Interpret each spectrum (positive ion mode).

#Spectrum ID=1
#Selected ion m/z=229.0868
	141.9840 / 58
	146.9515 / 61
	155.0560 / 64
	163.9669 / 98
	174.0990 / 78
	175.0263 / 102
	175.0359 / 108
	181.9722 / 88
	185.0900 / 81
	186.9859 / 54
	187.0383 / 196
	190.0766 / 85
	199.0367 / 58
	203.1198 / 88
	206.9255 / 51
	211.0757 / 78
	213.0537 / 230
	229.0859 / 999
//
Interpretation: Best ion formula, uncertain: C14H13O3+. Elutes at 786 s.

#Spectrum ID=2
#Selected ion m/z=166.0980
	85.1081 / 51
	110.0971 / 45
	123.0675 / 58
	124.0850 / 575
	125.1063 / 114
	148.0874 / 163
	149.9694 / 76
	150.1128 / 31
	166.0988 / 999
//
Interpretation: Ion formula C8H12N3O+; adduct and structure open. This scan alone may not settle the call. Elutes at 787 s.

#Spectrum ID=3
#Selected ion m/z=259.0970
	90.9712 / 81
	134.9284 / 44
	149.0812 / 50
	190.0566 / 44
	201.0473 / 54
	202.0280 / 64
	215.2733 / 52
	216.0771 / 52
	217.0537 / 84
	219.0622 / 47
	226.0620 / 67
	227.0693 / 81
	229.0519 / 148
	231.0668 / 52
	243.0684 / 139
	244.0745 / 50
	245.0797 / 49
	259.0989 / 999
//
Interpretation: Best ion formula, uncertain: C15H15O4+. Elutes at 793 s.

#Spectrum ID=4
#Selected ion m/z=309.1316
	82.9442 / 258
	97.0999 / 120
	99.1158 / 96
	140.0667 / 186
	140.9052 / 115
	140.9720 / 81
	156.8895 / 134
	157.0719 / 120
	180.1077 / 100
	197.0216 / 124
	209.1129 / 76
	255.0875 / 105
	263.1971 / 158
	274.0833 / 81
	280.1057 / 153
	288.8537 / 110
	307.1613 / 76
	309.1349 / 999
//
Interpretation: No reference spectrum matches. No confident formula. By mass alone: 99.1158 C7H15+, 97.0999 C7H13+. Elutes at 799 s.

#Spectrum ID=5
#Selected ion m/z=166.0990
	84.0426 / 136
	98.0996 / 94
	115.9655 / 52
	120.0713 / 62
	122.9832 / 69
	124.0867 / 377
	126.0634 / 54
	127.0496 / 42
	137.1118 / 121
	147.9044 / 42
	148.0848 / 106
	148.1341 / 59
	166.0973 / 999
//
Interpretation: Best ion formula, uncertain: C8H12N3O+. This scan alone may not settle the call. Elutes at 799 s.

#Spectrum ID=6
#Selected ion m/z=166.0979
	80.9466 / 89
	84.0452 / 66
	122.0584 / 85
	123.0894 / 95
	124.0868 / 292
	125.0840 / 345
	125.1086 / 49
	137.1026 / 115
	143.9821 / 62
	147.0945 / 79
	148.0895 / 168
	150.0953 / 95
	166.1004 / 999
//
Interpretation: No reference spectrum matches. No confident formula. Mass differences fit C2H2O to 124.0868. By mass alone: 84.0452 C4H6NO+. Possible markers: 84.0452 (glutamate or glutamine fragment). Elutes at 800 s.

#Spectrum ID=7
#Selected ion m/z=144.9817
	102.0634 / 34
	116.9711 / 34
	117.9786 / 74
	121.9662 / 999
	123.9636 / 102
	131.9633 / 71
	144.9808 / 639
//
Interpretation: Reads as inorganic or metal-containing ion. Elutes at 801 s.

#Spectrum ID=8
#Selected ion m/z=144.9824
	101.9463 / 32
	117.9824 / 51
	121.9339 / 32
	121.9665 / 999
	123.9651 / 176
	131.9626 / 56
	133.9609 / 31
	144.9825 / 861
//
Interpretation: Reads as inorganic or metal-containing ion. Elutes at 802 s.

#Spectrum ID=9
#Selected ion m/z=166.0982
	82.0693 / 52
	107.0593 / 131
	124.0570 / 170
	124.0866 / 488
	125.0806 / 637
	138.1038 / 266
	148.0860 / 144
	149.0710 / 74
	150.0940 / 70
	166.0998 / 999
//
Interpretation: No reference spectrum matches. No confident formula. Mass differences fit NH3 to 149.0710, CO to 138.1038, C2H2O to 124.0866. Elutes at 802 s.

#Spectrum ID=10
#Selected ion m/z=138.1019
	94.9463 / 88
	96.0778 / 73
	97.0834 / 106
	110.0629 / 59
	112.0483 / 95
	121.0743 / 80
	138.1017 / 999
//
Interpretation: Best ion formula, uncertain: C7H12N3+. This scan alone may not settle the call. Elutes at 803 s.

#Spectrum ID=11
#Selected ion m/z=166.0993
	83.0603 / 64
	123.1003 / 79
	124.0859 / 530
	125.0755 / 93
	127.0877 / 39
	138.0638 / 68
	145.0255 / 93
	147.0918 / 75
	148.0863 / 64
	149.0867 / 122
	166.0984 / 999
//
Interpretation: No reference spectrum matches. No confident formula. By mass alone: 83.0603 C4H7N2+. Elutes at 804 s.

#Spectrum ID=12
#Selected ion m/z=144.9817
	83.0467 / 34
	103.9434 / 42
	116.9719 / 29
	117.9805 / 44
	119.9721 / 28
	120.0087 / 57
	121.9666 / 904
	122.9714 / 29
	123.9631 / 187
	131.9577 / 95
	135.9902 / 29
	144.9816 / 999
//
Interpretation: Reads as inorganic or metal-containing ion. Elutes at 804 s.

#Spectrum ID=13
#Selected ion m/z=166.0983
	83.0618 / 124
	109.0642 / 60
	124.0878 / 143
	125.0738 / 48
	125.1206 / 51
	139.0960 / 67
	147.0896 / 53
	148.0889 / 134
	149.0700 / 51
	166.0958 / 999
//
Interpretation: Best ion formula, uncertain: C8H12N3O+. This scan alone may not settle the call. Elutes at 806 s.

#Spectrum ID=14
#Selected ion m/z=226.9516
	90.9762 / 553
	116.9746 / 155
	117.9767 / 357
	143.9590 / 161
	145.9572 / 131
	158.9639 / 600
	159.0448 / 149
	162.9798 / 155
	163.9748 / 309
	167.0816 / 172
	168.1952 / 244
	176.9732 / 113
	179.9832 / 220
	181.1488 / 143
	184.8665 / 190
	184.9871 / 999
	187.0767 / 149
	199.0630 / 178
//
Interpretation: Reads as inorganic or metal-containing ion. This scan alone may not settle the call. Elutes at 808 s.

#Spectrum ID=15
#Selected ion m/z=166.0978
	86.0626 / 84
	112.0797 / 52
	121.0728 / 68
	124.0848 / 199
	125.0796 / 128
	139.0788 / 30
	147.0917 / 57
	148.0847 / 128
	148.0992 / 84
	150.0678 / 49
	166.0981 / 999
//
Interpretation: Ion formula C8H12N3O+; adduct and structure open. This scan alone may not settle the call. Elutes at 809 s.

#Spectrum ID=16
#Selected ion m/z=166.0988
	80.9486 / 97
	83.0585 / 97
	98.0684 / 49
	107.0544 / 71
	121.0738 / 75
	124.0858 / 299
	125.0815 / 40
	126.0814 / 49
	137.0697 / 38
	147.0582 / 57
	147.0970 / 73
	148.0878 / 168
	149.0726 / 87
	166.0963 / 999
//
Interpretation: Best ion formula, uncertain: C8H12N3O+. This scan alone may not settle the call. Elutes at 810 s.

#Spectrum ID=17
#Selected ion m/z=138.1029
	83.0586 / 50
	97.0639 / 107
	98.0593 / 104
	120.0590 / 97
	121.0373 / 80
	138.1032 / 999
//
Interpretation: Best ion formula, uncertain: C7H12N3+. Elutes at 811 s.

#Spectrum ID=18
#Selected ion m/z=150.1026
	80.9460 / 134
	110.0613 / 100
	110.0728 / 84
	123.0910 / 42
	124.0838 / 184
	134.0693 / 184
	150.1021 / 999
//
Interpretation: Ion formula C8H12N3+; adduct and structure open. This scan alone may not settle the call. Elutes at 814 s.

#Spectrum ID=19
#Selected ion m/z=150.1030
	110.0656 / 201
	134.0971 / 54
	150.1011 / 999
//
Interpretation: Best ion formula, uncertain: C8H12N3+. This scan alone may not settle the call. Elutes at 823 s.

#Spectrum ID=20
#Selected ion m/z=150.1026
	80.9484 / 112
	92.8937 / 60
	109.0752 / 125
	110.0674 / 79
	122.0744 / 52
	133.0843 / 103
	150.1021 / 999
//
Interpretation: Best ion formula, uncertain: C8H12N3+. Elutes at 824 s.

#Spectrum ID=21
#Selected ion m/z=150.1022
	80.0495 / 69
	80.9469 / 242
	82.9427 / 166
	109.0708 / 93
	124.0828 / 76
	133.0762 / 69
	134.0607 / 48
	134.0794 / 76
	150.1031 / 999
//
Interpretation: Ion formula C8H12N3+; adduct and structure open. This scan alone may not settle the call. Elutes at 827 s.

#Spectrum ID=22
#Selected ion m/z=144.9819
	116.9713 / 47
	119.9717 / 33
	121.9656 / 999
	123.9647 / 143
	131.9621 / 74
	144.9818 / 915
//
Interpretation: Reads as inorganic or metal-containing ion. Elutes at 833 s.

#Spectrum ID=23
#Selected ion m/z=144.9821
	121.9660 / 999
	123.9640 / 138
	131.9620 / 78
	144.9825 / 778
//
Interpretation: Reads as inorganic or metal-containing ion. Elutes at 834 s.

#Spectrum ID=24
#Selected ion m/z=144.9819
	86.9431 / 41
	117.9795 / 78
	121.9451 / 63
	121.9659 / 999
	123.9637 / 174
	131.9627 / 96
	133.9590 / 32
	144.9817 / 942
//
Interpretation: Reads as inorganic or metal-containing ion. Elutes at 837 s.

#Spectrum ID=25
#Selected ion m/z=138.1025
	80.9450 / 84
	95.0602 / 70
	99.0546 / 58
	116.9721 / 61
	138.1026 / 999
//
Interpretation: Ion C7H12N3+, likely [M+H]+ of C7H11N3; structure open. Elutes at 837 s.

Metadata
Organism or sample type: Citrus sinensis
Acquired on: maXis 4G
Preparation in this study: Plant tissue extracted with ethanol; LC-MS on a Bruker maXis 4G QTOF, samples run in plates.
This injection: genotype: rootstock: Sour Orange; material: Leaf; strain: Parson Brown; hlb disease rating: 2; health: Survivor
Dataset: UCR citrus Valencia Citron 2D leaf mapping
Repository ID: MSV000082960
